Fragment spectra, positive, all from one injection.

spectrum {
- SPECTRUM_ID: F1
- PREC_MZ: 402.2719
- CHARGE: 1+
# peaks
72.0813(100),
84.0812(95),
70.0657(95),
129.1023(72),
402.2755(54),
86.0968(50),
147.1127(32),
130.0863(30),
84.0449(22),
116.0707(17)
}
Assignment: Fragments with one fitting formula: 147.1127 C6H15N2O2+, 116.0707 C5H10NO2+, 86.0968 C5H12N+, 84.0812 C5H10N+, 84.0449 C4H6NO+, 72.0813 C4H10N+, 70.0657 C4H8N+. Tentative formulas, best first: C18H36N5O5+ 0.23. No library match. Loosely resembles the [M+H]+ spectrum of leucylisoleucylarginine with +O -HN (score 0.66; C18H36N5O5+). Retention 0.5 min.

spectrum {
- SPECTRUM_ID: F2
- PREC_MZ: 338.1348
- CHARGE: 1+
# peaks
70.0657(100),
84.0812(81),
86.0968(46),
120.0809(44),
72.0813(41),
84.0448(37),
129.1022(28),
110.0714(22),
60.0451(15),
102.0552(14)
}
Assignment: Tentative formulas, best first: C15H20N3O6+ 0.65. If right, neutral C15H19N3O6, [M+H]+. Under C15H20N3O6+: peaks explained: 129.1022 C6H13N2O+, 120.0809 C8H10N+, 110.0714 C5H8N3+, 102.0552 C4H8NO2+, 86.0968 C5H12N+, 84.0812 C5H10N+, 84.0448 C4H6NO+, 72.0813 C4H10N+, 70.0657 C4H8N+, 60.0451 C2H6NO+. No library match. Retention 1.0 min.

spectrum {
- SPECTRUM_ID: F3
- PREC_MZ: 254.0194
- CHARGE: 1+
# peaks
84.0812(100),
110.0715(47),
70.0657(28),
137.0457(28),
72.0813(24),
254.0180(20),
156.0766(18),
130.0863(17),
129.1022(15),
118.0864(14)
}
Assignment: Formula: undetermined. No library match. Retention 0.3 min.

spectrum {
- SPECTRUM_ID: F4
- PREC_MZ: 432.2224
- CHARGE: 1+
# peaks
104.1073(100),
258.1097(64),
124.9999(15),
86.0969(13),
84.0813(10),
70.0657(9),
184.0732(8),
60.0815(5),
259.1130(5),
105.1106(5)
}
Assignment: Fragments with one fitting formula: 104.1073 C5H14NO+, 86.0969 C5H12N+, 84.0813 C5H10N+, 70.0657 C4H8N+, 60.0815 C3H10N+. Formula: undetermined. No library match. Retention 0.3 min.

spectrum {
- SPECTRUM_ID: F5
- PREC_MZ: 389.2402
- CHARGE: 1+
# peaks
84.0813(100) [C5H10N+],
129.1023(50) [C6H13N2O+],
86.0969(44) [C5H12N+],
70.0657(30) [C4H8N+],
147.1127(22) [C6H15N2O2+],
84.0449(22) [C4H6NO+],
130.0863(20) [C6H12NO2+],
72.0814(13) [C4H10N+],
371.2290(9) [C17H31N4O5+ (H2O lost)],
149.0232(9) [C8H5O3+]
}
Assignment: Tentatively glutamylleucyllysine, CC(C)CC(NC(=O)C(N)CCC(=O)O)C(=O)NC(CCCCN)C(=O)O or a related isomer (C17H32N4O6, [M+H]+). Likely class: Polypeptides. Retention 0.4 min.
Structure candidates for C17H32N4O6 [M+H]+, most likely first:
- glutamylleucyllysine, CC(C)CC(NC(=O)C(N)CCC(=O)O)C(=O)NC(CCCCN)C(=O)O 0.21
- leucylglutamyllysine, CC(C)CC(N)C(=O)NC(CCC(=O)O)C(=O)NC(CCCCN)C(=O)O 0.09
- glutamylisoleucyllysine, CCC(C)C(NC(=O)C(N)CCC(=O)O)C(=O)NC(CCCCN)C(=O)O 0.06
- IEK, CCC(C)C(N)C(=O)NC(CCC(=O)O)C(=O)NC(CCCCN)C(=O)O 0.04
- something else 0.60

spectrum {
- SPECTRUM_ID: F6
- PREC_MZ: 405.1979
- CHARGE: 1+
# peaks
70.0657(100) [C4H8N+],
84.0812(95) [C5H10N+],
86.0969(58) [C5H12N+],
72.0814(40) [C4H10N+],
84.0449(40) [C4H6NO+],
129.1023(39) [C6H13N2O+],
361.1688(31),
158.0600(28) [C10H8NO+],
110.0715(28) [C5H8N3+],
116.0708(20) [C5H10NO2+]
}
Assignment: C16H29N4O8+; most likely C16H28N4O8 as [M+H]+. No structure assigned. Retention 0.6 min.

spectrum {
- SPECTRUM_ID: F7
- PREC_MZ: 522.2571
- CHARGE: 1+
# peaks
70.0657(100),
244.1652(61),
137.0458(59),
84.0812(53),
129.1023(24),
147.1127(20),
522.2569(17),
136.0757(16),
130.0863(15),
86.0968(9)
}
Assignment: Fragments with one fitting formula: 147.1127 C6H15N2O2+, 86.0968 C5H12N+, 84.0812 C5H10N+, 70.0657 C4H8N+. Formula: undetermined. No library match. Retention 0.5 min.

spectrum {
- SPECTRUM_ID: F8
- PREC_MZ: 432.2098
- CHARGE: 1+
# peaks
86.0968(100) [C5H12N+],
70.0657(92) [C4H8N+],
84.0812(80) [C5H10N+],
72.0813(66) [C4H10N+],
84.0448(53) [C4H6NO+],
110.0715(36) [C5H8N3+],
129.1022(28) [C6H13N2O+],
102.0552(23) [C4H8NO2+],
74.0606(18) [C3H8NO+],
60.0451(18) [C2H6NO+]
}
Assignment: C17H30N5O8+; most likely C17H29N5O8 as [M+H]+. No structure assigned. Retention 1.1 min.

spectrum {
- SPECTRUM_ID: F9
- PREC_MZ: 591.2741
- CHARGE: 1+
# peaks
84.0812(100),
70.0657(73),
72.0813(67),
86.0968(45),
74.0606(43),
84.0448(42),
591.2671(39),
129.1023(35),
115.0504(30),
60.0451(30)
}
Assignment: Fragments with one fitting formula: 115.0504 C4H7N2O2+, 86.0968 C5H12N+, 84.0812 C5H10N+, 84.0448 C4H6NO+, 74.0606 C3H8NO+, 72.0813 C4H10N+, 70.0657 C4H8N+, 60.0451 C2H6NO+. Formula: undetermined. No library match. Retention 0.6 min.

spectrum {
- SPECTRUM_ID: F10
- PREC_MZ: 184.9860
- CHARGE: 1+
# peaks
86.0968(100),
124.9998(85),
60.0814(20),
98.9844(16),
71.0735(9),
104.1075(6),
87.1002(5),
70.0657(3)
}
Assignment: Likely inorganic or metal-containing ion. A better scan would help confirm this. Retention 0.2 min.

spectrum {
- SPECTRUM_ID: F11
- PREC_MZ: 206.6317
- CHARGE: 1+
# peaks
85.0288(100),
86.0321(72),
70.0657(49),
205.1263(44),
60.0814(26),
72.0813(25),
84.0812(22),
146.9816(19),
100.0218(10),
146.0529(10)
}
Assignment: Formula: undetermined. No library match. Retention 0.3 min.

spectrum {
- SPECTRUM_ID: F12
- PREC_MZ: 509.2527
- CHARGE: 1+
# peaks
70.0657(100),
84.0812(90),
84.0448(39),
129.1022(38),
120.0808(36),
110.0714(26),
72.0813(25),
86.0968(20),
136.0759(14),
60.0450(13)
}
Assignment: Fragments with one fitting formula: 120.0808 C8H10N+, 110.0714 C5H8N3+, 86.0968 C5H12N+, 84.0812 C5H10N+, 84.0448 C4H6NO+, 72.0813 C4H10N+, 70.0657 C4H8N+, 60.0450 C2H6NO+. Formula: undetermined. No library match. Retention 0.8 min.

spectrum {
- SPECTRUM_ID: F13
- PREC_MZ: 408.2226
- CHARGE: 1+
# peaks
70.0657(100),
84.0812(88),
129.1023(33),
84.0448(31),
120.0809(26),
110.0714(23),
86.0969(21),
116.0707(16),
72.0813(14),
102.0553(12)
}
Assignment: Fragments with one fitting formula: 120.0809 C8H10N+, 116.0707 C5H10NO2+, 110.0714 C5H8N3+, 102.0553 C4H8NO2+, 86.0969 C5H12N+, 84.0812 C5H10N+, 84.0448 C4H6NO+, 72.0813 C4H10N+, 70.0657 C4H8N+. Formula: undetermined. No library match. Retention 0.7 min.

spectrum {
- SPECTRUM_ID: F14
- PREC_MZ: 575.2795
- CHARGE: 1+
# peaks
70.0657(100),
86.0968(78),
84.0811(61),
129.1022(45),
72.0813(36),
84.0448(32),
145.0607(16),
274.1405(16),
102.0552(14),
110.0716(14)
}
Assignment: Fragments with one fitting formula: 145.0607 C5H9N2O3+, 102.0552 C4H8NO2+, 86.0968 C5H12N+, 84.0811 C5H10N+, 84.0448 C4H6NO+, 72.0813 C4H10N+, 70.0657 C4H8N+. Formula: undetermined. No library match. Retention 1.4 min.

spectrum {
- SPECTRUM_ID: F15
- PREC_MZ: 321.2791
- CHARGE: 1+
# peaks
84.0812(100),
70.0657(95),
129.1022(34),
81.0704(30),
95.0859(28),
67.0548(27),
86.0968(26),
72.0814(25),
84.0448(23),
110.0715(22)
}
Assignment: Fragments with one fitting formula: 110.0715 C5H8N3+, 95.0859 C7H11+, 86.0968 C5H12N+, 84.0812 C5H10N+, 84.0448 C4H6NO+, 81.0704 C6H9+, 72.0814 C4H10N+, 70.0657 C4H8N+, 67.0548 C5H7+. Formula: undetermined. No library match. Retention 0.6 min.

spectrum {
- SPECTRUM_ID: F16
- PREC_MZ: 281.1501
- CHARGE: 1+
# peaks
72.0813(100) [C4H10N+],
84.0812(43) [C5H10N+ (C9H11NO4 lost)],
70.0657(43) [C4H8N+],
136.0757(27) [C8H10NO+ (C6H11NO3 lost)],
120.0809(25) [C8H10N+ (C6H11NO4 lost)],
86.0969(19) [C5H12N+ (C9H9NO4 lost)],
55.0550(19) [C4H7+],
91.0546(14) [C7H7+ (C7H14N2O4 lost)],
129.1023(13) [C6H13N2O+ (C8H8O3 lost)],
69.0705(11) [C5H9+]
}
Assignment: Tentatively Val-Tyr, CC(C)C(N)C(=O)NC(Cc1ccc(O)cc1)C(=O)O or a related isomer (C14H20N2O4, [M+H]+). Likely class: Carboxylic acids and derivatives. Retention 0.9 min.
Structure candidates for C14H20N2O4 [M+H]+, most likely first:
- Val-Tyr, CC(C)C(N)C(=O)NC(Cc1ccc(O)cc1)C(=O)O 0.53
- something else 0.47

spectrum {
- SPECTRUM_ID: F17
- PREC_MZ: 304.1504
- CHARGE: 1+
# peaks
72.0813(100) [C4H10N+],
70.0657(91) [C4H8N+],
84.0812(81) [C5H10N+],
86.0968(72) [C5H12N+],
84.0448(57) [C4H6NO+],
110.0714(54) [C5H8N3+ (C7H14O6 lost)],
129.1022(31) [C6H13N2O+ (C6H9NO5 lost)],
102.0552(23) [C4H8NO2+],
116.0707(23) [C5H10NO2+ (C7H12N2O4 lost)],
60.0814(21) [C3H10N+]
}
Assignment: C12H22N3O6+; most likely C12H21N3O6 as [M+H]+. No structure assigned. Retention 0.5 min.

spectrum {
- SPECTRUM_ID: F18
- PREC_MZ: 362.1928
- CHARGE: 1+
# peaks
86.0968(100) [C5H12N+],
70.0657(61) [C4H8N+],
84.0812(39) [C5H10N+],
72.0813(26) [C4H10N+],
84.0449(25) [C4H6NO+],
215.1386(18) [C10H19N2O3+ (C5H9NO4 lost)],
243.1335(17) [C11H19N2O4+ (C4H9NO3 lost)],
129.1022(17) [C6H13N2O+],
102.0553(14) [C4H8NO2+],
87.0556(13) [C3H7N2O+]
}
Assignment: C15H28N3O7+; most likely C15H27N3O7 as [M+H]+. No structure assigned. Retention 0.7 min.

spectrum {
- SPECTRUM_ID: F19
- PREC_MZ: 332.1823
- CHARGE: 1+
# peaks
86.0969(100) [C5H12N+],
84.0812(54) [C5H10N+],
70.0657(53) [C4H8N+],
72.0814(34) [C4H10N+],
84.0449(31) [C4H6NO+],
60.0451(18) [C2H6NO+],
129.1023(18) [C6H13N2O+],
57.0706(17) [C4H9+],
132.1019(12) [C6H14NO2+],
95.0859(12) [C7H11+]
}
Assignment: Tentative composition C14H26N3O6+. Retention 1.1 min.

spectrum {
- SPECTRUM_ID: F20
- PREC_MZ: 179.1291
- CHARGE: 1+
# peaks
84.0812(100) [C5H10N+ (C4H5N3 lost)],
70.0657(78) [C4H8N+ (C5H7N3 lost)],
86.0968(62) [C5H12N+ (C4H3N3 lost)],
160.0755(38),
154.9415(35),
172.9523(33),
136.9310(31),
81.0703(29) [C6H9+ (C3H6N4 lost)],
91.0546(28) [C7H7+ (C2H8N4 lost)],
67.0548(27) [C5H7+ (C4H8N4 lost)]
}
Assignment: Tentative composition C9H15N4+. The call may need more than this one scan. Retention 0.9 min.

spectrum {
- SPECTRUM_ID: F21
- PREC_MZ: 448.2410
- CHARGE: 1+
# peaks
70.0657(100) [C4H8N+],
84.0812(86) [C5H10N+],
72.0813(79) [C4H10N+],
86.0969(68) [C5H12N+],
129.1022(51) [C6H13N2O+],
84.0448(42) [C4H6NO+],
110.0715(27) [C5H8N3+],
60.0451(21) [C2H6NO+],
102.0551(19) [C4H8NO2+],
56.0502(15) [C3H6N+]
}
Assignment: Tentative composition C18H34N5O8+. Retention 1.4 min.

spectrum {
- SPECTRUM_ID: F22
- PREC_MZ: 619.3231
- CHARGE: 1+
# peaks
84.0812(100) [C5H10N+],
70.0657(87) [C4H8N+],
619.3279(56) [precursor],
129.1022(50) [C6H13N2O+],
84.0448(48) [C4H6NO+],
72.0814(45) [C4H10N+],
86.0968(44) [C5H12N+],
104.0531(25) [C4H10NS+],
102.0554(24) [C4H8NO2+],
56.0502(21) [C3H6N+]
}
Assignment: C25H47N8O8S+; most likely C25H46N8O8S as [M+H]+. No structure assigned. Likely class: Polypeptides. Retention 0.8 min.

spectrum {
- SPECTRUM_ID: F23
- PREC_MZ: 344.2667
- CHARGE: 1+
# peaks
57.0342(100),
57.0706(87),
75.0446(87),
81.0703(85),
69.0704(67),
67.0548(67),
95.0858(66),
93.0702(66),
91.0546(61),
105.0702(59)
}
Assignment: Tentative composition C23H35O2+. What was isolated is the M+1 isotope of that ion. Retention 0.1 min.

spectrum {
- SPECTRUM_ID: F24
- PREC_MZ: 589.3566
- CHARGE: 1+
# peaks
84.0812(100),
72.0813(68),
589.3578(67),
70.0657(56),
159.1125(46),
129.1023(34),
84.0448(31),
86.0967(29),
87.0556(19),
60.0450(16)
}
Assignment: Fragments with one fitting formula: 87.0556 C3H7N2O+, 86.0967 C5H12N+, 84.0812 C5H10N+, 84.0448 C4H6NO+, 72.0813 C4H10N+, 70.0657 C4H8N+, 60.0450 C2H6NO+. Tentative formulas, best first: C26H49N6O9+ 0.10. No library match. Retention 1.0 min.

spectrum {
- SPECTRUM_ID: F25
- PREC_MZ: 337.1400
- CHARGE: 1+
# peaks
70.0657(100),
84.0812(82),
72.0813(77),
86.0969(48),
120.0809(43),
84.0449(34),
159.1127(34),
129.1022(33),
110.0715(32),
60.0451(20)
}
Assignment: Tentative formulas, best first: C16H21N2O6+ 0.68. If right, neutral C16H20N2O6, [M+H]+. Under C16H21N2O6+: peaks explained: 159.1127 C7H15N2O2+, 129.1022 C6H13N2O+, 120.0809 C8H10N+, 86.0969 C5H12N+, 84.0812 C5H10N+, 84.0449 C4H6NO+, 72.0813 C4H10N+, 70.0657 C4H8N+, 60.0451 C2H6NO+. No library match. Retention 1.2 min.

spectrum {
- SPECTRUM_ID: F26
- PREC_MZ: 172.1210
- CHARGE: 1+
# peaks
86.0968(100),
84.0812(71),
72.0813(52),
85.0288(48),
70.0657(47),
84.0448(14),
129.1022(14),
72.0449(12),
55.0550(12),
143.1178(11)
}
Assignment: Formula: undetermined. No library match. Retention 0.5 min.

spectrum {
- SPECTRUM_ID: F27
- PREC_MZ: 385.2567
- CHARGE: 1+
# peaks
70.0657(100) [C4H8N+],
252.0723(46),
385.2562(35) [precursor],
84.0812(34) [C5H10N+],
110.0715(26) [C5H8N3+],
175.1189(25) [C6H15N4O2+],
162.0773(17),
86.0969(16) [C5H12N+],
72.0813(13) [C4H10N+],
129.1023(12) [C6H13N2O+]
}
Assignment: Likely Ile-Pro-Arg, CCC(C)C(N)C(=O)N1CCCC1C(=O)NC(CCCN=C(N)N)C(=O)O or a close isomer (C17H32N6O4, [M+H]+). Retention 0.6 min.

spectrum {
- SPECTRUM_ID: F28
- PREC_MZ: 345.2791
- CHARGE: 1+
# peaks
75.0446(100) [C3H7O2+],
57.0342(97) [C3H5O+],
81.0703(85) [C6H9+],
57.0706(75) [C4H9+],
95.0859(72) [C7H11+],
93.0702(67) [C7H9+],
67.0548(63) [C5H7+],
345.2777(61) [precursor],
69.0705(61) [C5H9+],
71.0861(51) [C5H11+]
}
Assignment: Tentative composition C23H37O2+. Retention 0.1 min.

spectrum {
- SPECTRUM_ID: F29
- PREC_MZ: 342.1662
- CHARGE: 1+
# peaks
70.0657(100) [C4H8N+],
227.1023(32) [C10H15N2O4+ (C5H9NO2 lost)],
84.0812(16) [C5H10N+],
199.1077(14) [C9H15N2O3+ (C6H9NO3 lost)],
116.0708(13) [C5H10NO2+],
129.1023(9) [C6H13N2O+],
110.0715(7) [C5H8N3+],
84.0448(6) [C4H6NO+],
342.1650(6) [precursor],
72.0813(5) [C4H10N+]
}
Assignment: Likely Pro-Glu-Pro, O=C(O)CCC(NC(=O)C1CCCN1)C(=O)N1CCCC1C(=O)O or a close isomer (C15H23N3O6, [M+H]+). Likely class: Polypeptides. Retention 0.5 min.
Structure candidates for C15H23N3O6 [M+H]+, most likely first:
- Pro-Glu-Pro, O=C(O)CCC(NC(=O)C1CCCN1)C(=O)N1CCCC1C(=O)O 0.72
- something else 0.28

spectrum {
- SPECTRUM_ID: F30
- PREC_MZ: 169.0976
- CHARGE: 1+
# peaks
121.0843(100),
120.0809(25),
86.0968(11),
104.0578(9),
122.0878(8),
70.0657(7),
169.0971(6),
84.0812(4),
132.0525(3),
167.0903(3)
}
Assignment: Tentative composition C8H13N2O2+. This ion alone may not settle the call. Some main peaks are unassigned, so the spectrum may be mixed. Retention 0.8 min.

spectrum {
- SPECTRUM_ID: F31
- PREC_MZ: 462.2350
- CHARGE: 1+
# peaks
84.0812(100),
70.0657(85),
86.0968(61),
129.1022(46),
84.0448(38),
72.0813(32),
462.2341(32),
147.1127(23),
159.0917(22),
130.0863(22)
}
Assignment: Fragments with one fitting formula: 159.0917 C10H11N2+, 147.1127 C6H15N2O2+, 86.0968 C5H12N+, 84.0812 C5H10N+, 84.0448 C4H6NO+, 72.0813 C4H10N+, 70.0657 C4H8N+. Tentative formulas, best first: C22H32N5O6+ 0.19. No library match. Retention 0.6 min.

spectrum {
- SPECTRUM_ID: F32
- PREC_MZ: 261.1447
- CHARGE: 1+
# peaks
86.0968(100) [C5H12N+ (C6H9NO5 lost)],
84.0812(83) [C5H10N+ (C6H11NO5 lost)],
85.0288(48) [C4H5O2+ (C7H16N2O3 lost)],
72.0813(32) [C4H10N+ (C7H11NO5 lost)],
70.0657(27) [C4H8N+ (C7H13NO5 lost)],
84.0448(26) [C4H6NO+ (C7H15NO4 lost)],
142.0321(18),
129.1023(17) [C6H13N2O+ (C5H8O4 lost)],
148.0603(15) [C5H10NO4+ (C6H11NO lost)],
147.1126(11) [C6H15N2O2+ (C5H6O3 lost)]
}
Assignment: Tentatively gamma-Glutamylleucine, CC(C)CC(NC(=O)CCC(N)C(=O)O)C(=O)O or a related isomer (C11H20N2O5, [M+H]+). Likely class: Carboxylic acids and derivatives. A better scan would help confirm this. Retention 0.5 min.
Structure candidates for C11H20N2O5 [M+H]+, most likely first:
- gamma-Glutamylleucine, CC(C)CC(NC(=O)CCC(N)C(=O)O)C(=O)O 0.18
- gamma-Glu-Ile, CCC(C)C(NC(=O)CCC(N)C(=O)O)C(=O)O 0.14
- something else 0.68

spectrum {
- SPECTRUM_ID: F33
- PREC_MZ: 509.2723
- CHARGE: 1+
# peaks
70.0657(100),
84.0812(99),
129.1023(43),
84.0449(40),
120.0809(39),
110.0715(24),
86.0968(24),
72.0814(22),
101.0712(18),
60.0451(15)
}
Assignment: Fragments with one fitting formula: 120.0809 C8H10N+, 110.0715 C5H8N3+, 101.0712 C4H9N2O+, 86.0968 C5H12N+, 84.0812 C5H10N+, 84.0449 C4H6NO+, 72.0814 C4H10N+, 70.0657 C4H8N+, 60.0451 C2H6NO+. Tentative formulas, best first: C23H37N6O7+ 0.08. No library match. Retention 0.8 min.

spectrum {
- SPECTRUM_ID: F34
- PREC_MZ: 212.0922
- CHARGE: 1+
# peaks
84.0812(100) [C5H10N+ (C5H4O4 lost)],
70.0657(89) [C4H8N+ (C6H6O4 lost)],
86.0968(70),
110.0715(40),
72.0813(36) [C4H10N+ (C6H4O4 lost)],
129.1022(24),
120.0808(24) [C8H10N+ (C2H4O4 lost)],
147.0634(22),
95.0689(21),
94.0655(21) [C6H8N+ (C4H6O4 lost)]
}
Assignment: Tentative composition C10H14NO4+. Retention 0.7 min.

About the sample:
Sample origin: Mus musculus
MS platform: Q Exactive Plus
Run details: material: large intestine tissue; treatment: carnitine; time: 10 days of treatment; intestine segment position: B; health: acute Chagas disease (T. cruzi infected)
Title: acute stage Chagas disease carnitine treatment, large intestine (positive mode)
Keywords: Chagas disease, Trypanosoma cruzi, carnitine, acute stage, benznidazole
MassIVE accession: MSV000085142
